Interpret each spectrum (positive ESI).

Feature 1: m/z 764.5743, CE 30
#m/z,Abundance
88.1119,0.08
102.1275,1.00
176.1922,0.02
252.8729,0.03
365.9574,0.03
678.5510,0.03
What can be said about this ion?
By mass alone: 102.1275 C6H16N+, 88.1119 C5H14N+. The spectrum may be mixed. RT 20.9 min.

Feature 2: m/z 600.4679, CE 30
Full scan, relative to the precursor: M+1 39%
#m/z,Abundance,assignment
88.1118,0.17,
89.0595,0.56,C4H9O2+
133.0860,1.00,C6H13O3+
177.1127,0.18,C8H17O4+
Annotation?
[M+NH4]+ of C30H62O10; probably Polidocanol, CCCCCCCCCCCCOCCOCCOCCOCCOCCOCCOCCOCCOCCO or a near isomer. Class: Organooxygen compounds. Confidence 0.81. RT 20.9 min.
Structure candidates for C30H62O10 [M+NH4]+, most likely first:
  Polidocanol, CCCCCCCCCCCCOCCOCCOCCOCCOCCOCCOCCOCCOCCO, p=81%
  something else, p=19%

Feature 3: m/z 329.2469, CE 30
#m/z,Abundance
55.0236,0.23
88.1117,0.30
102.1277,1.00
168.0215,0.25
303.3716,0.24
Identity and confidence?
By mass alone: 102.1277 C6H16N+, 88.1117 C5H14N+. RT 20.9 min.

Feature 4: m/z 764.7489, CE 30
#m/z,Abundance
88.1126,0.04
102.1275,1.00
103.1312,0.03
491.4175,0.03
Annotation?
Tentative composition C49H98NO4+. A better scan would help confirm this. Confidence 0.70. The spectrum may be mixed. RT 20.9 min.

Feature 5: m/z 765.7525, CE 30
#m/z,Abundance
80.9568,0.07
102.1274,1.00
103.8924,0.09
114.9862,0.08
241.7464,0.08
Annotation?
Tentative composition C49H98NO4+. What was isolated is the M+1 isotope of that ion. Confidence 0.67. The spectrum may be mixed. RT 21.0 min.

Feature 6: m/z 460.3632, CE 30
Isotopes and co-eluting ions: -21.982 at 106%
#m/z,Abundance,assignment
88.1122,0.61,
102.1278,1.00,
119.0853,0.63,C9H11+
148.8801,0.26,
159.0658,0.68,C7H11O4+
222.7681,0.29,
253.9964,0.28,
263.8160,0.25,
Which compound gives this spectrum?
Composition C25H50NO6+; not identified further. A better scan would help confirm this. Confidence 0.95. RT 21.0 min.

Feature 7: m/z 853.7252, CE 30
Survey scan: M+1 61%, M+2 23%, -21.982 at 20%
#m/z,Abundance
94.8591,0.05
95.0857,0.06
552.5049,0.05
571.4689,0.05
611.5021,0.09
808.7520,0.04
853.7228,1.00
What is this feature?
Tentative composition C53H98NaO6+. RT 21.0 min.

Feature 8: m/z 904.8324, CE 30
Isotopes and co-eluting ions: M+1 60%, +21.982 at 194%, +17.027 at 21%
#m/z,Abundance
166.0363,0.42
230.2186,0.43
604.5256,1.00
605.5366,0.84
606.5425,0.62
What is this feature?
Composition C57H110NO6+; not identified further. RT 21.0 min.

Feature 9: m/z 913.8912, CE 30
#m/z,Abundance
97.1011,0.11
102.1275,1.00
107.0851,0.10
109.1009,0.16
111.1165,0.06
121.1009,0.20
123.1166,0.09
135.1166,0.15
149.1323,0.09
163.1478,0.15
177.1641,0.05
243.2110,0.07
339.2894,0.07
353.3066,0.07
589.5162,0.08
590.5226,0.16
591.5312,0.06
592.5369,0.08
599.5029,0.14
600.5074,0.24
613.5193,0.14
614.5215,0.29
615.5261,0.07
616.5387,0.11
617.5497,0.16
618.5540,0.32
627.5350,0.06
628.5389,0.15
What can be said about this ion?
By mass alone: 163.1478 C12H19+, 149.1323 C11H17+, 135.1166 C10H15+, 123.1166 C9H15+, 121.1009 C9H13+, 111.1165 C8H15+, 109.1009 C8H13+, 107.0851 C8H11+, 102.1275 C6H16N+, 97.1011 C7H13+. The spectrum may be mixed. RT 21.0 min.

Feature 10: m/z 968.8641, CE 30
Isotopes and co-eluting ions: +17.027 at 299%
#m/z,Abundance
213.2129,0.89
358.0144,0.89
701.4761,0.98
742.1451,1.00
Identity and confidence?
Tentative composition C62H114NO6+. Much of the strong signal is not assigned to this ion. RT 21.0 min.

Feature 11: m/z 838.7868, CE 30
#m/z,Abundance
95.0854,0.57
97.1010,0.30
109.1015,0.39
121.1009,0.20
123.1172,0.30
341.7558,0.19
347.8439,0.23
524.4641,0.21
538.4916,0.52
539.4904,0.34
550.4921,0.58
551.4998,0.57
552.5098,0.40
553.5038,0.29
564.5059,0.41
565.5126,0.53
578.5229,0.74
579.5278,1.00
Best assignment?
Composition C52H104NO6+; not identified further. RT 21.0 min.

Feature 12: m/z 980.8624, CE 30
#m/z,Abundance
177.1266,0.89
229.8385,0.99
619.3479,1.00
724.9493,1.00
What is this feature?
Tentative composition C63H114NO6+. A better scan would help confirm this. Much of the strong signal is not assigned to this ion. RT 21.0 min.

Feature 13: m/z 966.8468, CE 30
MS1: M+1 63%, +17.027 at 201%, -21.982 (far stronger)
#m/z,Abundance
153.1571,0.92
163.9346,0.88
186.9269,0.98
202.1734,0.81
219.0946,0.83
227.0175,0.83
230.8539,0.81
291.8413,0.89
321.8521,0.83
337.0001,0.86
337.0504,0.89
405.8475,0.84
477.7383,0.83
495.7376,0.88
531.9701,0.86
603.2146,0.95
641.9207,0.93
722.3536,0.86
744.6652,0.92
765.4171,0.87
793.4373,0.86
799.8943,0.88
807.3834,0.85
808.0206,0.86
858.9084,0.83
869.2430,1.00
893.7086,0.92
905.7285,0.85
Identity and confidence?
Tentative composition C62H112NO6+. A better scan would help confirm this. Much of the strong signal is not assigned to this ion. RT 21.0 min.

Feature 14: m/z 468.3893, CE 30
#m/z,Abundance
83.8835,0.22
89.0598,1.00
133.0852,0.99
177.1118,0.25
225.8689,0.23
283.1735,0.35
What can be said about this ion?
C24H54NO7+; most likely C24H50O7 as [M+NH4]+. No structure assigned. Class: Organooxygen compounds. Confidence 0.88. RT 21.0 min.
Structure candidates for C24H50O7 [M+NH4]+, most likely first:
  Hexaethylene glycol monododecyl ether, CCCCCCCCCCCCOCCOCCOCCOCCOCCOCCO, p=15%
  CCCCCCCCCCC(C)OCCOCCOCCOCCOCCOCCO (in silico), p=5%
  CCCCCCCC(CCCC)OCCOCCOCCOCCOCCOCCO, p=4%
  something else, p=76%

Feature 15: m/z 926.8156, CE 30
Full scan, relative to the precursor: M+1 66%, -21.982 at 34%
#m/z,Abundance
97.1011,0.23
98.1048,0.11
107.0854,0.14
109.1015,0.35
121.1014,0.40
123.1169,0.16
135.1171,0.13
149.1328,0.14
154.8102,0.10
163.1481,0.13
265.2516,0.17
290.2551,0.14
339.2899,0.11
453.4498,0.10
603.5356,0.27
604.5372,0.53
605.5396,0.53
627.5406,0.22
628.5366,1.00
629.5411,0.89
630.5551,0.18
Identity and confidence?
Composition C59H108NO6+; not identified further. RT 21.0 min.

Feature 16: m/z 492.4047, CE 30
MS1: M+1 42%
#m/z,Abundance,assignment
85.0882,0.02,
88.1119,0.05,C5H14N+
102.1274,1.00,C6H16N+
103.1309,0.02,
148.9859,0.02,
What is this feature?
Tentative composition C30H54NO4+. A better scan would help confirm this. Confidence 0.78. RT 21.0 min.

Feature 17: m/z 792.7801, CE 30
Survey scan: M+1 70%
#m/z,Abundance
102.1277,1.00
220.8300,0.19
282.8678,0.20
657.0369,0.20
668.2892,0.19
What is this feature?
Tentative composition C51H102NO4+. Confidence 0.51. RT 21.0 min.

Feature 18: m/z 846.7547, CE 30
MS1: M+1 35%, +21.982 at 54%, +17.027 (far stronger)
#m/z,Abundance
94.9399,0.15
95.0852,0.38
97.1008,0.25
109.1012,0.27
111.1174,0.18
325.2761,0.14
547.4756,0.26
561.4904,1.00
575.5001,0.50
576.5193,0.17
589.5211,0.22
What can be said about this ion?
Composition C53H100NO6+; not identified further. RT 21.0 min.

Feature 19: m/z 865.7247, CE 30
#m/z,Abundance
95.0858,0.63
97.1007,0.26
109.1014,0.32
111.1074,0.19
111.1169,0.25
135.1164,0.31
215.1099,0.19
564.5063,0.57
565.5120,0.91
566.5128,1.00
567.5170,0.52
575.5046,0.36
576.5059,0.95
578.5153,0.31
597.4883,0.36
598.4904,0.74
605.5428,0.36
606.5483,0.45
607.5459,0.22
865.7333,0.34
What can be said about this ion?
Tentative composition C54H98NaO6+. A better scan would help confirm this. The spectrum may be mixed. RT 21.0 min.

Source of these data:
Sample origin: Caenorhabditis elegans
MS platform: Thermo Orbitrap ID-X Tribrid
Time: day 1 adult
Genotype: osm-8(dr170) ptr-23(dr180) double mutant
Method: positive mode lipidomics, C18
Medium: NGM plates with OP50, 51 mM NaCl
Material: whole worms (day 1 adults)
Sample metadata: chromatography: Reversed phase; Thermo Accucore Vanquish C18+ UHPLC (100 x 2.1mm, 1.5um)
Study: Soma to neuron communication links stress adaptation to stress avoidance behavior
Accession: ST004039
